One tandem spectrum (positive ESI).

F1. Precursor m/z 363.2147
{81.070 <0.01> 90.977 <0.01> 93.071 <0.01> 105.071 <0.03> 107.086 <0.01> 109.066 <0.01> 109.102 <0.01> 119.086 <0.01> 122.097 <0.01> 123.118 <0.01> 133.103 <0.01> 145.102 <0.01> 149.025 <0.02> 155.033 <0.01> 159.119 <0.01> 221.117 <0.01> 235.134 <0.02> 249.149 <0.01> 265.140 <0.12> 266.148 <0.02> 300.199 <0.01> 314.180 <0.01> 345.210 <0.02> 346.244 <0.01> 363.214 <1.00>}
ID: Tentative composition C19H32NaO5+. This scan alone may not settle the call. (p = 0.78). RT 293 s.
Peaks: 363.214 C19H32NaO5+ (precursor); 265.140 C13H22NaO4+; 249.149 C15H21O3+; 235.134 C14H19O3+; 221.117 C13H17O3+; 155.033 C7H7O4+; 145.102 C11H13+; 123.118 C9H15+; 119.086 C9H11+; 109.102 C8H13+; 109.066 C7H9O+; 107.086 C8H11+; 105.071 C8H9+; 93.071 C7H9+; 81.070 C6H9+

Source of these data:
Source: Zea mays with Bacillus subtilis
MS platform: Q-Exactive
Preparation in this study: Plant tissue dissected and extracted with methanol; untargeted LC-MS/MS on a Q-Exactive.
Treatment: Bacillus subtilis inoculation
Extract: methanol
Material: corn plant tissue
Dataset: Corn-Bacillus Interaction V
